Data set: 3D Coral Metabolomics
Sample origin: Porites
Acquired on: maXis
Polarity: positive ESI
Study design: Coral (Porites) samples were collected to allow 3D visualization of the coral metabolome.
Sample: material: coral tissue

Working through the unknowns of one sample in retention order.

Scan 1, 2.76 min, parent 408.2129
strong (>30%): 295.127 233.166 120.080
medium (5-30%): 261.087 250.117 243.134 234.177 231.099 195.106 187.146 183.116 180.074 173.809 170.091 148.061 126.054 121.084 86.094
Ranked ion formulas (unconfirmed): C20H30N3O6+ (score 0.10, explains 77%). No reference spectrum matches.

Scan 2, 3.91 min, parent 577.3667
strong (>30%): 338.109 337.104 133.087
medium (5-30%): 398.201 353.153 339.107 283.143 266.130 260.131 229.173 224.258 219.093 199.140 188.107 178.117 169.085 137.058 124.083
No formula scored well. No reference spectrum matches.

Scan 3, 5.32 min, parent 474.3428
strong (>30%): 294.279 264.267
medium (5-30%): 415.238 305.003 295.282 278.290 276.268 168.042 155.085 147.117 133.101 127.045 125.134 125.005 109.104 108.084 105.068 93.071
Ion formula probably C25H48NO7+.

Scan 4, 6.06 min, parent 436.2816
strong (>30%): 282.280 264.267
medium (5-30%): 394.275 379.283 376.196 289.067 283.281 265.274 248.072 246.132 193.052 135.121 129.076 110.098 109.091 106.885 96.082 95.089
Ion formula probably C21H43NO6P+.

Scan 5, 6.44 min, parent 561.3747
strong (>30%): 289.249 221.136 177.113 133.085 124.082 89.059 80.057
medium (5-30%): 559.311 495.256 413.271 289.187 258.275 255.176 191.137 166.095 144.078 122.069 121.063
Fragments with one fitting formula: 89.059 C4H9O2+. Possible markers: 89.059 (polyethylene glycol unit). No formula scored well. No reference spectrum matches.

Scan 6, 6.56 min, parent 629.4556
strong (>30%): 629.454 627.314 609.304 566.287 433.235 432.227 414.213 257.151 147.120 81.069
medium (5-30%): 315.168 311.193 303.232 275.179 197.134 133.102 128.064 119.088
Fragments with one fitting formula: 133.102 C10H13+. No formula scored well. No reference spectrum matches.

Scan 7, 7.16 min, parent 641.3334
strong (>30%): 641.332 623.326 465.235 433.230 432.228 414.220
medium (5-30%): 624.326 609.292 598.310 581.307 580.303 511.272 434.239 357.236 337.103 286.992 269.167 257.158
Ion formula probably C37H45N4O6+. Estimated probability 0.58.
Possible structures for C37H44N4O6 [M+H]+ (probability): 14% CCc1c2c3[nH]c1cc1nc(cc4[nH]c(cc5nc(c3CC2=O)C(CCC(=O)OC)C5C)c(C)c4C(C)=O)C(C)(O)C1(O)CC(C)C; 4% CCc1c2c3[nH]c1cc1nc(cc4nc(c(C)c5[nH]c(c3C=C2O)C(CCC(=O)O)C5C)C(C)=C4C(C)O)C(C(O)O)=C1CC(C)C; 82% none of these
Peak formulas, by exact mass: 269.167 = C17H21N2O+; 357.236 = C18H33N2O5+; 432.228 = C26H30N3O3+; 623.326 = C37H43N4O5+ (H2O lost); 641.332 = precursor

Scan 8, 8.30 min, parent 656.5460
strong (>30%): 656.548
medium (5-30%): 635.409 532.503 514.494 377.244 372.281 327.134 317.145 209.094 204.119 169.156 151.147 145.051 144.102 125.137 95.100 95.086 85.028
Fragments with one fitting formula: 95.086 C7H11+, 85.028 C4H5O2+. No formula scored well. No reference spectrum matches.
